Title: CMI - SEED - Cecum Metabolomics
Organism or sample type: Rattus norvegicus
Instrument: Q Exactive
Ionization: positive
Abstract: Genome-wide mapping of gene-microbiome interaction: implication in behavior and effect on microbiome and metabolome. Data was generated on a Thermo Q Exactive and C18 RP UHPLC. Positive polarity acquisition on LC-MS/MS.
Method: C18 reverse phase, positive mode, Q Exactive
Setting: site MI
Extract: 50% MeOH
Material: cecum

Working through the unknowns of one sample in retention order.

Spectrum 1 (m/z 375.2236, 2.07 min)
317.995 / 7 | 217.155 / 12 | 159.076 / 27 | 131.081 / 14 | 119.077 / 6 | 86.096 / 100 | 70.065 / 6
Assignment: Formula candidates: C16H31N4O6+ (score 0.81, explains 83%). If right, neutral C16H30N4O6, [M+H]+. Under C16H31N4O6+: assigned ions: 217.155 C10H21N2O3+, 159.076 C6H11N2O3+, 131.081 C5H11N2O2+, 86.096 C5H12N+, 70.065 C4H8N+. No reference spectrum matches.

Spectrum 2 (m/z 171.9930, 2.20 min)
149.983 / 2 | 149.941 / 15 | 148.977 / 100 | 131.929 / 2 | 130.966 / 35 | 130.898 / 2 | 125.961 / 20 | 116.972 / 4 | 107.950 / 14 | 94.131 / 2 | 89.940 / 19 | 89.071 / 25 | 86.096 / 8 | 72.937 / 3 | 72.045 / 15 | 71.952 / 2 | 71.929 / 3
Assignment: Likely inorganic or metal-containing ion. (p = 0.80)

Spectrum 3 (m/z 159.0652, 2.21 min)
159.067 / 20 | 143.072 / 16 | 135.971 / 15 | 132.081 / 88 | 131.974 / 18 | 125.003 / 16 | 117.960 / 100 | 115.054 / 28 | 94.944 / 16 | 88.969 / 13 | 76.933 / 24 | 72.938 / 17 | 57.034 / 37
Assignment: Likely inorganic or metal-containing ion. This scan alone may not settle the call. (p = 0.78)

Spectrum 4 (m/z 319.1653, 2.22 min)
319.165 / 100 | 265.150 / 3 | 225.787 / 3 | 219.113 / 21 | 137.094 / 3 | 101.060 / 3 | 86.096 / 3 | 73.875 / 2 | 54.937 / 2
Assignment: Tentative composition C17H23N2O4+. This scan alone may not settle the call. (p = 0.70).
Annotated peaks: 86.096 = C5H12N+; 101.060 = C5H9O2+; 219.113 = C12H15N2O2+ (C5H8O2 lost); 319.165 = precursor

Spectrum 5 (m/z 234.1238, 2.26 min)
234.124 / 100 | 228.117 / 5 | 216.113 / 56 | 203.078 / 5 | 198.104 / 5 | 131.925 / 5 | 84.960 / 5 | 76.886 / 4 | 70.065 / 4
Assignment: Ion C12H16N3O2+, likely [M+H]+ of C12H15N3O2; structure open. This scan alone may not settle the call. (p = 0.73).
Annotated peaks: 70.065 = C4H8N+ (C8H8N2O2 lost); 216.113 = C12H14N3O+ (H2O lost); 234.124 = precursor

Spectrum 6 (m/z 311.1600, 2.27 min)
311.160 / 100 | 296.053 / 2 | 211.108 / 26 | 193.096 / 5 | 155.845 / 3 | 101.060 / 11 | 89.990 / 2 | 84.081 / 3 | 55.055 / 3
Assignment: Tentative composition C15H23N2O5+. This scan alone may not settle the call. (p = 0.70).
Annotated peaks: 55.055 = C4H7+; 84.081 = C5H10N+; 101.060 = C5H9O2+; 193.096 = C10H13N2O2+ (C5H10O3 lost); 211.108 = C10H15N2O3+ (C5H8O2 lost); 311.160 = precursor

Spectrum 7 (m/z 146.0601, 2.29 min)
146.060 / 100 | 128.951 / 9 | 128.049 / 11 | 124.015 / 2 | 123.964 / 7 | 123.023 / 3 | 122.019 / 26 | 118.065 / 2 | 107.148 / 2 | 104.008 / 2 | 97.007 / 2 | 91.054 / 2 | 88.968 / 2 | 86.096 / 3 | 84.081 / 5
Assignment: Ion formula C9H8NO+; adduct and structure open.

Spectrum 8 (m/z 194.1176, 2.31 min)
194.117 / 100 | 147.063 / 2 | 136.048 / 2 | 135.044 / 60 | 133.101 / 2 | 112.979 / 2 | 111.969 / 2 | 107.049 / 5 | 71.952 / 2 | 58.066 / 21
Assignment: Tentatively (4-carboxyphenyl)methyl-trimethylazanium, C[N+](C)(C)Cc1ccc(C(=O)O)cc1 (C11H16NO2, [M]+). (p = 0.58).
Ranked candidates for C11H16NO2 [M]+: (4-carboxyphenyl)methyl-trimethylazanium, C[N+](C)(C)Cc1ccc(C(=O)O)cc1 (0.58); (3-carboxyphenyl)methyl-trimethylazanium, C[N+](C)(C)Cc1cccc(C(=O)O)c1 (0.06); other (0.36)
Annotated peaks: 58.066 = C3H8N+ (C8H8O2 lost); 107.049 = C7H7O+ (C4H9NO lost); 135.044 = C8H7O2+ (C3H9N lost); 194.117 = precursor

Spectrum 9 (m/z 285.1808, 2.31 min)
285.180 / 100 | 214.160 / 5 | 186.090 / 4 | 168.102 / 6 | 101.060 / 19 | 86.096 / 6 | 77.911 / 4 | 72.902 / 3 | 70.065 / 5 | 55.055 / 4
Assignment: Ion C14H25N2O4+, likely [M+H]+ of C14H24N2O4; structure open. This scan alone may not settle the call. (p = 0.78).
Annotated peaks: 55.055 = C4H7+; 70.065 = C4H8N+; 86.096 = C5H12N+ (C9H13NO4 lost); 101.060 = C5H9O2+ (C9H16N2O2 lost); 168.102 = C9H14NO2+ (C5H11NO2 lost); 285.180 = precursor

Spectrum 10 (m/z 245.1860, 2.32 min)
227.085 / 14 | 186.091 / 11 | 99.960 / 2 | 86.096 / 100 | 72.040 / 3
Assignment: Ion C12H25N2O3+, likely [M+H]+ of C12H24N2O3; structure open. Class: Carboxylic acids and derivatives. (p = 0.77).
Ranked candidates for C12H24N2O3 [M+H]+: Leucylleucine, CC(C)CC(N)C(=O)NC(CC(C)C)C(=O)O (0.30); H-Leu-Ile-OH, CCC(C)C(NC(=O)C(N)CC(C)C)C(=O)O (0.04); H-Ile-Leu-OH, CCC(C)C(N)C(=O)NC(CC(C)C)C(=O)O (0.03); other (0.63)
Annotated peaks: 86.096 = C5H12N+ (C7H13NO3 lost)

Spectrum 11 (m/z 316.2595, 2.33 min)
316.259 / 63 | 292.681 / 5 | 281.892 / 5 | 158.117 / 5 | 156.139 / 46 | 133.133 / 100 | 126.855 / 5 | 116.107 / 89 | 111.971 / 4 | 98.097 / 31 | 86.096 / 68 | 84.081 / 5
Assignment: Formula candidates: C16H34N3O3+ (score 0.71, explains 84%). If right, neutral C16H33N3O3, [M+H]+. Under C16H34N3O3+: fragments: 158.117 C8H16NO2+, 156.139 C9H18NO+, 133.133 C6H17N2O+, 116.107 C6H14NO+, 98.097 C6H12N+, 86.096 C5H12N+, 84.081 C5H10N+. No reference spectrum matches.

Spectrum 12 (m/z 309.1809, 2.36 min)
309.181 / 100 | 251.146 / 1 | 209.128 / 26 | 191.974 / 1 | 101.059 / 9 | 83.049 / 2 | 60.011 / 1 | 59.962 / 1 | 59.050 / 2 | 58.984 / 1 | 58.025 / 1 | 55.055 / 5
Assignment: Tentative composition C16H25N2O4+. (p = 0.58).
Annotated peaks: 55.055 = C4H7+; 59.050 = C3H7O+; 83.049 = C5H7O+; 101.059 = C5H9O2+; 209.128 = C11H17N2O2+ (C5H8O2 lost); 309.181 = precursor

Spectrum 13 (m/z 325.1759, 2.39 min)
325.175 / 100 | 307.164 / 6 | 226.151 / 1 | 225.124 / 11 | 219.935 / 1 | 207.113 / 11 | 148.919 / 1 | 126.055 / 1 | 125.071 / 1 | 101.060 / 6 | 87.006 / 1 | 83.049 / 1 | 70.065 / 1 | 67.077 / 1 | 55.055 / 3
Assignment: Tentative composition C16H25N2O5+. This scan alone may not settle the call. (p = 0.78).
Annotated peaks: 55.055 = C4H7+; 70.065 = C4H8N+; 83.049 = C5H7O+; 101.060 = C5H9O2+; 125.071 = C6H9N2O+; 126.055 = C6H8NO2+ (C10H17NO3 lost); 207.113 = C11H15N2O2+ (C5H10O3 lost); 225.124 = C11H17N2O3+ (C5H8O2 lost); 307.164 = C16H23N2O4+ (H2O lost); 325.175 = precursor

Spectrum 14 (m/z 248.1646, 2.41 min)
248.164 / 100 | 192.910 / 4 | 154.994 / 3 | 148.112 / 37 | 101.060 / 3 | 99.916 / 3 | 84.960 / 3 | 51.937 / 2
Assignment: Ion formula C15H22NO2+; adduct and structure open. This scan alone may not settle the call. (p = 0.97).
Annotated peaks: 101.060 = C5H9O2+ (C10H13N lost); 148.112 = C10H14N+ (C5H8O2 lost); 248.164 = precursor

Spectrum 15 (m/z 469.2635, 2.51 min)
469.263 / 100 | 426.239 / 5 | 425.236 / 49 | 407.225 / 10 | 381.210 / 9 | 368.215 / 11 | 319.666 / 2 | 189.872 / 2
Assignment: Ion C20H38N4NaO7+, likely [M+Na]+ of C20H38N4O7; structure open. Another ion of the same compound would help confirm this. (p = 0.76).
Annotated peaks: 368.215 = C16H31N3NaO5+ (C4H7NO2 lost); 381.210 = C16H30N4NaO5+ (C4H8O2 lost); 407.225 = C18H32N4NaO5+ (C2H6O2 lost); 425.236 = C18H34N4NaO6+ (C2H4O lost); 469.263 = precursor

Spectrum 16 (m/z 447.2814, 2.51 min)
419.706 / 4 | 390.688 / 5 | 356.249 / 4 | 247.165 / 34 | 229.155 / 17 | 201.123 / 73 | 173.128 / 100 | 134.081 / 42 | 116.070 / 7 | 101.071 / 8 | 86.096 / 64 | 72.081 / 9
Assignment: Ion C20H39N4O7+, likely [M+H]+ of C20H38N4O7; structure open. (p = 0.82).
Annotated peaks: 72.081 = C4H10N+; 86.096 = C5H12N+; 101.071 = C4H9N2O+; 116.070 = C5H10NO2+; 134.081 = C5H12NO3+; 173.128 = C8H17N2O2+; 201.123 = C9H17N2O3+; 229.155 = C11H21N2O3+; 247.165 = C11H23N2O4+

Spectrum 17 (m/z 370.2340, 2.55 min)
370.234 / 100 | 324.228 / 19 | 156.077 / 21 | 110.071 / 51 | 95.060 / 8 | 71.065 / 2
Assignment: Tentative composition C18H32N3O5+. Class: Carboxylic acids and derivatives. (p = 0.84).
Annotated peaks: 95.060 = C5H7N2+; 110.071 = C5H8N3+; 156.077 = C6H10N3O2+; 324.228 = C17H30N3O3+ (CH2O2 lost); 370.234 = precursor

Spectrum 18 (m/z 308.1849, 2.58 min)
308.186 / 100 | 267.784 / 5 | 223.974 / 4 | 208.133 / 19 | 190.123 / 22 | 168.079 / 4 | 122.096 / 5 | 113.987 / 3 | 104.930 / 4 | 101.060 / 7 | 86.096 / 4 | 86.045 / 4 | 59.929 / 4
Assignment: Ion C17H26NO4+, likely [M+H]+ of C17H25NO4; structure open. (p = 0.73).
Annotated peaks: 86.096 = C5H12N+; 101.060 = C5H9O2+; 122.096 = C8H12N+ (C9H14O4 lost); 190.123 = C12H16NO+ (C5H10O3 lost); 208.133 = C12H18NO2+ (C5H8O2 lost); 308.186 = precursor

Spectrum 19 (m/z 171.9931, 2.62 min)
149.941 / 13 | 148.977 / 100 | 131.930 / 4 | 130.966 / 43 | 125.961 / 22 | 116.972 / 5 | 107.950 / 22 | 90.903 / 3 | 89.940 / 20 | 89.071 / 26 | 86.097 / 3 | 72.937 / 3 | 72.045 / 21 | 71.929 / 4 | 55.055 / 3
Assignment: Likely inorganic or metal-containing ion. (p = 0.80)

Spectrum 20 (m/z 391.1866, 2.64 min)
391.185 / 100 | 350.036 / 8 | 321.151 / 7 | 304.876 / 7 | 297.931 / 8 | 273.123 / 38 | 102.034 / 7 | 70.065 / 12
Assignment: Tentative composition C20H27N2O6+. This scan alone may not settle the call. (p = 0.71).
Annotated peaks: 70.065 = C4H8N+; 102.034 = C7H4N+; 273.123 = C15H17N2O3+ (C5H10O3 lost); 391.185 = precursor

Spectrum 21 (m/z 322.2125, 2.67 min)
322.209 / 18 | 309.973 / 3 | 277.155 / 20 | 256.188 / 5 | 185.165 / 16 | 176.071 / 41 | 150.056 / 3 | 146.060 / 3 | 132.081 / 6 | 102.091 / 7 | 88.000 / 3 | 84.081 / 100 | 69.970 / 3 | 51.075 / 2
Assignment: Losses from the precursor: C2H7N to 277.155. Formula candidates: C17H28N3O3+ (score 0.86, explains 75%). If right, neutral C17H27N3O3, [M+H]+. Under C17H28N3O3+: peaks explained: 277.155 C15H21N2O3+, 185.165 C10H21N2O+, 176.071 C10H10NO2+, 132.081 C9H10N+, 102.091 C5H12NO+, 84.081 C5H10N+. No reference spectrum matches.

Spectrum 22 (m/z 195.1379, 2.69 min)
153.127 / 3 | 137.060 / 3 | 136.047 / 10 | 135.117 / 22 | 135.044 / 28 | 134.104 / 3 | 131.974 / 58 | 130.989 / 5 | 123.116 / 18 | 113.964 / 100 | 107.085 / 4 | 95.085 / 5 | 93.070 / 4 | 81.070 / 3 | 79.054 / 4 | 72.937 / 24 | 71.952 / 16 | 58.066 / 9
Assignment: Ion C12H19O2+, likely [M+H]+ of C12H18O2; structure open. Much of the strong signal is not assigned to this ion.

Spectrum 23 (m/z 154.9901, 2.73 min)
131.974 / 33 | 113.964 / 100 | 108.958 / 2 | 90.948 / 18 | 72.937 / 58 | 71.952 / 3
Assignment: Likely inorganic or metal-containing ion. (p = 0.80)

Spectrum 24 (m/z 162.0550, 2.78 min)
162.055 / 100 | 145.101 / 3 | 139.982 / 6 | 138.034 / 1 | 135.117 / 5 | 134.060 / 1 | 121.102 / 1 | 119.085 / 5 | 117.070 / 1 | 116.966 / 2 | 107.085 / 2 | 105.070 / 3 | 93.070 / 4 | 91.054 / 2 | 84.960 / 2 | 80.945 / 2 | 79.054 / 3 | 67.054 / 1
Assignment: Tentative composition C9H8NO2+.

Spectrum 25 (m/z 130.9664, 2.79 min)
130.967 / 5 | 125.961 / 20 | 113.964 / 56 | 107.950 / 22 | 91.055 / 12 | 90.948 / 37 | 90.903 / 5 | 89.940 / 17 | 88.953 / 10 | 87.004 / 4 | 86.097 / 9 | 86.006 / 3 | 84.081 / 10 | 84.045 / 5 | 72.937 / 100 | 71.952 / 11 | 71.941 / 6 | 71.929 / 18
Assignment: Likely inorganic or metal-containing ion. (p = 0.80)
